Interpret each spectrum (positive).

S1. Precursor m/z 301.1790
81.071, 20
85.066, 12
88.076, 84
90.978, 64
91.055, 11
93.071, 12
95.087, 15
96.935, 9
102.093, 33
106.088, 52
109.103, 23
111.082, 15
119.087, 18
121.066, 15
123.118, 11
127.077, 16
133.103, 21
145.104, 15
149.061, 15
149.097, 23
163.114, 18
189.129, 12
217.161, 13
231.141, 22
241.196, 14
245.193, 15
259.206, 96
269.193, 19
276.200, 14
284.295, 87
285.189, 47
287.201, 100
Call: By mass alone: 149.097 C10H13O+, 133.103 C10H13+, 127.077 C7H11O2+, 123.118 C9H15+, 121.066 C8H9O+, 102.093 C5H12NO+, 95.087 C7H11+, 93.071 C7H9+, 91.055 C7H7+, 88.076 C4H10NO+, 85.066 C5H9O+. tR 5.0 min.

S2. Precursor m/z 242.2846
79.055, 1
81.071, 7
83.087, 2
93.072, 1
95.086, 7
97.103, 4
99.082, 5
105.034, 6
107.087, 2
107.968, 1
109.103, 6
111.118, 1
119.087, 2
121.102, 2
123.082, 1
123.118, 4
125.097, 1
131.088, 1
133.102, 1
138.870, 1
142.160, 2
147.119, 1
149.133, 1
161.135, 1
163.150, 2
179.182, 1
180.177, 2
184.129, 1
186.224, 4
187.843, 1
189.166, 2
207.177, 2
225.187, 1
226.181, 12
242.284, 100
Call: Tentative composition C16H36N+. tR 5.0 min.

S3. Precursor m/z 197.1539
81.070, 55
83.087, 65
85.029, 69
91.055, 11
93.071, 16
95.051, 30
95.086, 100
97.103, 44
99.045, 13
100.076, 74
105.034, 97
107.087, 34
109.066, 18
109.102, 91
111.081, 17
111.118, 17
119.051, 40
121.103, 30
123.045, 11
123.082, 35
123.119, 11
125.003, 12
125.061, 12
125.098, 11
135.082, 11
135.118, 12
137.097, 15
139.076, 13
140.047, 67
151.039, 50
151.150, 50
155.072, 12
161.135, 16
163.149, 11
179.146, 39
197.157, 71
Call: Precursor loses CH2O2 to 151.150. By mass alone: 163.149 C12H19+, 137.097 C9H13O+, 135.118 C10H15+, 125.098 C8H13O+, 125.061 C7H9O2+, 111.118 C8H15+, 111.081 C7H11O+, 109.102 C8H13+, 109.066 C7H9O+, 99.045 C5H7O2+, 95.086 C7H11+, 93.071 C7H9+, 85.029 C4H5O2+, 81.070 C6H9+. tR 5.1 min.

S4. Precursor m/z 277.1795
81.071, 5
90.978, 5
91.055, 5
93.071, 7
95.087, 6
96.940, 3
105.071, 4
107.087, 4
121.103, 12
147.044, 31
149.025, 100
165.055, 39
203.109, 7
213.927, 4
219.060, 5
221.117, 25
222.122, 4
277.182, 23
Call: Ion C17H25O3+, likely [M+H]+ of C17H24O3; structure open. tR 5.1 min.

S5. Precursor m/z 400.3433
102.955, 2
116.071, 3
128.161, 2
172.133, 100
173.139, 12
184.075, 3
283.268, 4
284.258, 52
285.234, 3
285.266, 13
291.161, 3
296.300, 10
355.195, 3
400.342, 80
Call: Ranked ion formulas (unconfirmed): C23H46NO4+, score 0.72. The first would be C23H45NO4 as [M+H]+. Assuming C23H46NO4+: fragment formulas: 284.258 C17H34NO2+, 172.133 C9H18NO2+. tR 5.1 min.

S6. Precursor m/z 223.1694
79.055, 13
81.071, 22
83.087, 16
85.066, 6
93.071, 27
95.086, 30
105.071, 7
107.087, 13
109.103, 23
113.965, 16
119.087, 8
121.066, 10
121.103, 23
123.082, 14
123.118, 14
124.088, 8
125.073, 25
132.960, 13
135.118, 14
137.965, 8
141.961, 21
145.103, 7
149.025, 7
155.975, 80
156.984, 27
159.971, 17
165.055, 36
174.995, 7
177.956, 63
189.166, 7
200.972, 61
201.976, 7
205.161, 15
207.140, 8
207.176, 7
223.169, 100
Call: Tentative composition C14H23O2+. May be an in-source fragment. Some main peaks are unassigned, so the spectrum may be mixed. tR 5.1 min.

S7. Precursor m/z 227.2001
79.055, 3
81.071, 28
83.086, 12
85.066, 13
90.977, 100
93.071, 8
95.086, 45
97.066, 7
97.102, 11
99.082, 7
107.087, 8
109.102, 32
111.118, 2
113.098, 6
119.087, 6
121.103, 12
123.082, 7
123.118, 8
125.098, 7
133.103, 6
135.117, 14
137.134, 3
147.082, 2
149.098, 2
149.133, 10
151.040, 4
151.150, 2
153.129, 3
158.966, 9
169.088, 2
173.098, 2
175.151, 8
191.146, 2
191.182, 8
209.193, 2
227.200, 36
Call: Ion C14H27O2+, likely [M+H]+ of C14H26O2; structure open. tR 5.2 min.

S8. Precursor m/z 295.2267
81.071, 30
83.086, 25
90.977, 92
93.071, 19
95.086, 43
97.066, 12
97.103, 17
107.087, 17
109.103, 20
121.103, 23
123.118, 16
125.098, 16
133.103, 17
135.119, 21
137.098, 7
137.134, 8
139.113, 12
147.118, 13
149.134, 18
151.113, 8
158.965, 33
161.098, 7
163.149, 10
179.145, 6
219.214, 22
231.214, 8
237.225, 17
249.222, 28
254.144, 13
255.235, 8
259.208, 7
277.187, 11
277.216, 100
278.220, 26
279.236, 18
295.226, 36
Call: Ion formula C18H31O3+; adduct and structure open. This scan alone may not settle the call. Some main peaks are unassigned, so the spectrum may be mixed. tR 5.2 min.

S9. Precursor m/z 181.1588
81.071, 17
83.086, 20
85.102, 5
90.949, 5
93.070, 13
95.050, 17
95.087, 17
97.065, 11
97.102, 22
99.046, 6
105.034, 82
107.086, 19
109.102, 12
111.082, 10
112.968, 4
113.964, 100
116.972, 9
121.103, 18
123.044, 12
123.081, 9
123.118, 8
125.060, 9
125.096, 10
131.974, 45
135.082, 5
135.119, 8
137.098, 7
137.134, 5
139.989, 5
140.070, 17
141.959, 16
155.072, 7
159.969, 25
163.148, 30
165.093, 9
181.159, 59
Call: Ion formula C12H21O+; adduct and structure open. Some main peaks are unassigned, so the spectrum may be mixed. tR 5.2 min.

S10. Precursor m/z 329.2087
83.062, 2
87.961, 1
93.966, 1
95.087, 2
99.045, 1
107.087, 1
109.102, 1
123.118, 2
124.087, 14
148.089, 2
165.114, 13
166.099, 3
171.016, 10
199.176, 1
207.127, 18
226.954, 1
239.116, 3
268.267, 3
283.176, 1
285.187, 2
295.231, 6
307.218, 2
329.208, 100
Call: By mass alone: 123.118 C9H15+, 109.102 C8H13+, 107.087 C8H11+, 99.045 C5H7O2+, 95.087 C7H11+, 83.062 C4H7N2+. tR 5.2 min.

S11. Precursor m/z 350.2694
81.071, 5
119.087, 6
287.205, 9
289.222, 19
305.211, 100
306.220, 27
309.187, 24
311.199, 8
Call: Tentative composition C21H36NO3+. Estimated probability 0.59. tR 5.2 min.
Candidates for C21H32O3 [M+NH4]+, with the chance of each: oxymetholone, CC12CC(=CO)C(=O)CC1CCC1C2CCC2(C)C1CCC2(C)O (0.09) | Alfaxalone, CC(=O)C1CCC2C3CCC4CC(O)CCC4(C)C3C(=O)CC12C (0.04) | something else (0.87)
Assigned peaks: m/z 81.071 C6H9+ | m/z 305.211 C19H29O3+ loss of C2H7N | m/z 306.220 C19H30O3+•

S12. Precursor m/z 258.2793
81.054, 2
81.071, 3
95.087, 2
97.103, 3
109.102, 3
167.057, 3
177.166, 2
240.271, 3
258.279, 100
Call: Tentative composition C16H36NO+. This scan alone may not settle the call. tR 5.2 min.

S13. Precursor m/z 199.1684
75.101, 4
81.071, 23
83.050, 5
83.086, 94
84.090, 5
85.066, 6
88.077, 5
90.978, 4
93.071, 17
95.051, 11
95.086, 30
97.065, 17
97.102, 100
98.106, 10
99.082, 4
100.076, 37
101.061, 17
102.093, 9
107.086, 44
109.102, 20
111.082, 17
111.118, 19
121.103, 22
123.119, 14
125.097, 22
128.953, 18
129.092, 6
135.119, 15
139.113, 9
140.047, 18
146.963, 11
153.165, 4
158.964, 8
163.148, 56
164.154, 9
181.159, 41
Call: Ion C12H23O2+, likely [M+H]+ of C12H22O2; structure open. Estimated probability 0.81. tR 5.2 min.
Assigned peaks: m/z 81.071 C6H9+ | m/z 83.050 C5H7O+ | m/z 83.086 C6H11+ | m/z 85.066 C5H9O+ | m/z 95.086 C7H11+ | m/z 97.065 C6H9O+ | m/z 97.102 C7H13+ | m/z 107.086 C8H11+ loss of C4H12O2 | m/z 109.102 C8H13+ loss of C4H10O2 | m/z 125.097 C8H13O+ loss of C4H10O | m/z 129.092 C7H13O2+ loss of C5H10 | m/z 153.165 C11H21+ loss of CH2O2 | m/z 163.148 C12H19+ loss of 2 H2O | m/z 181.159 C12H21O+ loss of H2O

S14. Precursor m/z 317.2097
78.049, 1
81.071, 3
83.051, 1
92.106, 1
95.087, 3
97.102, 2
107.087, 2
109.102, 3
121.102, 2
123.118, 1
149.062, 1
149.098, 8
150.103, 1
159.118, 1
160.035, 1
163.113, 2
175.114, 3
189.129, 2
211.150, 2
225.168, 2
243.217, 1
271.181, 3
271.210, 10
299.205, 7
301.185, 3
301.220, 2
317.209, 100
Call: Tentative composition C18H30NaO3+. This ion alone may not settle the call. tR 5.2 min.

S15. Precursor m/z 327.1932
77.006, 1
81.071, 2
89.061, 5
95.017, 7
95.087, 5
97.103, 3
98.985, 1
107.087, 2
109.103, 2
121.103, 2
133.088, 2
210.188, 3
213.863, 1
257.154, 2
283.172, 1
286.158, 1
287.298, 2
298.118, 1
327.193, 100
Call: Ion formula C19H28NaO3+; adduct and structure open. This ion alone may not settle the call. tR 5.2 min.

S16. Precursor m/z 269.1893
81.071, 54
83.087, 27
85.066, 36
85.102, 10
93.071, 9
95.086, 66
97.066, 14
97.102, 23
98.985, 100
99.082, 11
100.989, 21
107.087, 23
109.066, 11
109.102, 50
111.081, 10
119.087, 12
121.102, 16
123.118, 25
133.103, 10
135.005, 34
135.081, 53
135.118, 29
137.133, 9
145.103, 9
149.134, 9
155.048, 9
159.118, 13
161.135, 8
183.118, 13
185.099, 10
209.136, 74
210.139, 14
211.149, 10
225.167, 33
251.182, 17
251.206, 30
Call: By mass alone: 159.118 C12H15+, 149.134 C11H17+, 145.103 C11H13+, 137.133 C10H17+, 135.118 C10H15+, 133.103 C10H13+, 123.118 C9H15+, 121.102 C9H13+, 119.087 C9H11+, 111.081 C7H11O+, 109.102 C8H13+, 109.066 C7H9O+, 107.087 C8H11+, 97.102 C7H13+, 97.066 C6H9O+, 95.086 C7H11+, 85.102 C6H13+, 83.087 C6H11+, 81.071 C6H9+. tR 5.2 min.

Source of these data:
Species named by the depositors: Homo sapiens
Acquired on: Q Exactive
Preparation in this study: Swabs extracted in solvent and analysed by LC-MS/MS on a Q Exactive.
Sample: area: passenger; material: car surface swab
Project: MS Group 3 through 3
